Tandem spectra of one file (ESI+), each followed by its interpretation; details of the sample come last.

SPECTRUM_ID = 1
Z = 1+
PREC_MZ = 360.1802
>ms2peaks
193.1118 [28]
192.1099 [14]
191.1066 [30]
150.0632 [850]
149.0599 [999] C9H9O2+
136.0759 [26]
106.0369 [89]
105.0335 [172] C7H5O+
//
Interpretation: Best ion formula, uncertain: C20H26NO5+. Retention 4.7 min.

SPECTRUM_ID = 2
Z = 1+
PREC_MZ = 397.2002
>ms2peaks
369.0235 [194]
353.0281 [24]
274.9811 [45]
154.0777 [79]
145.1012 [44] C11H13+
133.0648 [829] C9H9O+
119.0855 [999] C9H11+
113.0597 [40] C6H9O2+
95.0491 [31]
81.0336 [114] C5H5O+
//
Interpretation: Best ion formula, uncertain: C24H29O5+. This scan alone may not settle the call. Retention 4.8 min.
Ranked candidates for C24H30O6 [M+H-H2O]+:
  Dimethyldibenzylidene sorbitol, Cc1ccc(C2OC3COC(c4ccc(C)c(C)c4)OC3C(C(O)CO)O2)cc1C, p=0.17
  Cc1ccc(C)c(C2OC3COC(c4cc(C)ccc4C)OC3C(C(O)CO)O2)c1, p=0.06
  something else, p=0.77

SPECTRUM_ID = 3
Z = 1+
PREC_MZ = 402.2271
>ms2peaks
384.3099 [94]
354.2996 [97]
209.1368 [102]
182.1256 [117]
181.1221 [112] C11H17O2+
171.1169 [121] C13H15+
135.0805 [233] C9H11O+
133.0649 [189] C9H9O+
119.0855 [999] C9H11+
113.0595 [161] C6H9O2+
//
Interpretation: C23H32NO5+; most likely C23H28O5 as [M+NH4]+. No structure assigned. Retention 4.8 min.

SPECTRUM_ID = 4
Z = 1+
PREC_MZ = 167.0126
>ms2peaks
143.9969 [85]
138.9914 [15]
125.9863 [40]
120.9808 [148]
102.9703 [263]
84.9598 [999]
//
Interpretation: Reads as inorganic or metal-containing ion. Retention 4.9 min.

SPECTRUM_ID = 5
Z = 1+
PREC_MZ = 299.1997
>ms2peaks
257.1535 [448] C17H21O2+ (C3H6 lost)
225.1024 [16]
215.1068 [999] C14H15O2+ (C6H12 lost)
197.0961 [102] C14H13O+ (C6H14O lost)
187.1117 [19]
182.0726 [24]
107.0491 [25]
//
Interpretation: C20H27O2+; most likely C20H26O2 as [M+H]+. No structure assigned. Retention 4.9 min.
Ranked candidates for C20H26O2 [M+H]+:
  Cc1cc(O)c(C(C)C)cc1-c1cc(C(C)C)c(O)cc1C, p=0.27
  Cc1cc(O)c(-c2c(O)cc(C)cc2C(C)C)c(C(C)C)c1, p=0.06
  Cc1cc(-c2cc(C)cc(C(C)C)c2O)c(O)c(C(C)C)c1, p=0.06
  Cc1cc(-c2cc(C)c(O)cc2C(C)C)c(C(C)C)cc1O, p=0.05
  Cc1cc(-c2cc(C)c(O)c(C(C)C)c2)cc(C(C)C)c1O, p=0.04
  something else, p=0.52

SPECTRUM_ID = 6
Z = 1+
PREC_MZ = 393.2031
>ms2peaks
393.2044 [999] precursor
329.2012 [14]
311.1898 [38]
287.0710 [7]
243.1355 [345] C12H15N6+ (C9H10O2 lost)
208.0059 [8]
185.1329 [12]
173.0587 [12]
157.1013 [14] C12H13+
119.0862 [10]
//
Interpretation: C21H25N6O2+; most likely C21H24N6O2 as [M+H]+. No structure assigned. This scan alone may not settle the call. Retention 4.9 min.

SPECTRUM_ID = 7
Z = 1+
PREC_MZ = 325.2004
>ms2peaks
325.2010 [55] precursor
293.1742 [91] C17H25O4+ (CH4O lost)
269.1381 [221] C14H21O5+ (C4H8 lost)
237.1121 [955] C13H17O4+ (C5H12O lost)
209.1172 [999] C12H17O3+ (C6H12O2 lost)
191.1065 [51] C12H15O2+ (C6H14O3 lost)
181.0494 [54] C9H9O4+ (C9H20O lost)
153.0546 [81] C8H9O3+ (C10H20O2 lost)
115.0390 [29]
111.0440 [46] C6H7O2+
//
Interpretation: C18H29O5+; most likely C18H28O5 as [M+H]+. No structure assigned. Retention 4.9 min.

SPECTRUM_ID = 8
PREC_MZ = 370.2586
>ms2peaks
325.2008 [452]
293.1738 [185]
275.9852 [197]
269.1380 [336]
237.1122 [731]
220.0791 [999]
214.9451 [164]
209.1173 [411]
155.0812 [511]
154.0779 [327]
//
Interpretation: The ion is C20H36NO5+. This scan alone may not settle the call. Retention 4.9 min.

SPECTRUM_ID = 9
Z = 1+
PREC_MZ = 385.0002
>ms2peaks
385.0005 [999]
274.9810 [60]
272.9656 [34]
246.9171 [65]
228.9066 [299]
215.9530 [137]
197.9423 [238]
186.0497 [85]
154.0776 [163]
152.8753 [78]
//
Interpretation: Reads as inorganic or metal-containing ion. Retention 4.9 min.

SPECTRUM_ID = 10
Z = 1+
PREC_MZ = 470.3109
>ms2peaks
379.2115 [330]
341.1590 [122] C17H25O7+ (C8H19N lost)
323.1855 [193] C18H27O5+ (C7H17NO2 lost)
323.1487 [534]
267.1225 [346] C14H19O5+
219.1743 [176] C15H23O+
175.0965 [999] C8H15O4+
163.1118 [122] C11H15O+
107.0491 [112] C7H7O+
83.0493 [118] C5H7O+
//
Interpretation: C25H44NO7+; most likely C25H40O7 as [M+NH4]+. No structure assigned. Retention 5.0 min.
Ranked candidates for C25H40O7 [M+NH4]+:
  CCC(=O)OCC(CO)(CO)COC(=O)CCc1cc(C(C)(C)C)c(O)c(C(C)(C)C)c1 (in silico), p=0.20
  something else, p=0.80

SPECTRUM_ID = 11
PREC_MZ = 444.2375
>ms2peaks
305.1534 [14]
277.1432 [55] C16H21O4+ (piece *C(C)(C)c1ccc(OCC(O)COC(=O)C(=C)C)cc1)
191.1065 [470] C12H15O2+ (piece *C(C)(C)c1ccc(OCC2CO2)cc1)
173.0961 [191] C12H13O+
161.0961 [34]
143.0703 [999] C7H11O3+ (piece *CC(O)COC(=O)C(=C)C)
135.0803 [108] C9H11O+
133.0647 [15]
107.0491 [16]
87.0441 [43] C4H7O2+ (piece *OC(=O)C(=C)C)
//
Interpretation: [M+NH4]+ of C25H30O6, probably C=C(C)C(=O)OCC(O)COc1ccc(C(C)(C)c2ccc(OCC3CO3)cc2)cc1. Retention 5.0 min.
Ranked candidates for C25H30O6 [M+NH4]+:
  C=C(C)C(=O)OCC(O)COc1ccc(C(C)(C)c2ccc(OCC3CO3)cc2)cc1, p=0.73
  something else, p=0.27

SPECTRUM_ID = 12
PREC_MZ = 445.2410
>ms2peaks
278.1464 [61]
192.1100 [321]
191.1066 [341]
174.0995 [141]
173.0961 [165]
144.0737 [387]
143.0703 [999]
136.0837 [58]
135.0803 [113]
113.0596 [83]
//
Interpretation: C25H34NO6+; most likely C25H30O6 as [M+NH4]+. No structure assigned. The selected precursor is its M+1 isotope peak. Retention 5.0 min.

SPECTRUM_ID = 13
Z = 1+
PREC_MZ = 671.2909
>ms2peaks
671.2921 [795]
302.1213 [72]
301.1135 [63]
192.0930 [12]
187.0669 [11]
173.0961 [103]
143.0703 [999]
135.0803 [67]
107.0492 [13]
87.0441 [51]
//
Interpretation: Ranked ion formulas (unconfirmed): C32H47O15+, score 0.85. If right, neutral C32H46O15, [M+H]+. Under C32H47O15+: peaks explained: 301.1135 C10H21O10+, 173.0961 C12H13O+, 143.0703 C7H11O3+, 135.0803 C9H11O+, 87.0441 C4H7O2+. Retention 5.1 min.

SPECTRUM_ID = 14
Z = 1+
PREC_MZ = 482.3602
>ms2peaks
482.3602 [217] precursor
184.0735 [125] C5H15NO4P+
125.0000 [57] C2H6O4P+
104.1071 [999] C5H14NO+
86.0966 [85] C5H12N+
//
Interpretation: Probably LPC O-16:0, C24H52NO6P, as [M+H]+. Retention 5.2 min.

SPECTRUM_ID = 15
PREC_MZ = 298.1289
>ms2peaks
298.1292 [99] precursor
186.0919 [18]
185.0836 [59]
184.0759 [32]
172.0758 [20]
159.0683 [20]
148.0250 [71] C5H10NS2+ (C10H14O lost)
116.0529 [999] C5H10NS+ (C10H14OS lost)
88.0217 [351] C3H6NS+
//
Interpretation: Best ion formula, uncertain: C15H24NOS2+. Retention 5.2 min.

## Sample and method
Source: Homo sapiens
Mass spectrometer: Q Exactive
Study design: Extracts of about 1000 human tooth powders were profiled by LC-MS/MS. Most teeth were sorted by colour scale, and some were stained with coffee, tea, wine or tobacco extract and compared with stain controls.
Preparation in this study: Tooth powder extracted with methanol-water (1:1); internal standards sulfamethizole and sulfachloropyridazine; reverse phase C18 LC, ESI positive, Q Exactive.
This injection: clinical group: no disease reported; extract: methanol-water (1:1); material: tooth powder; method: C18 reverse phase, ESI positive, Q Exactive
Title: phase2 1000 teeth
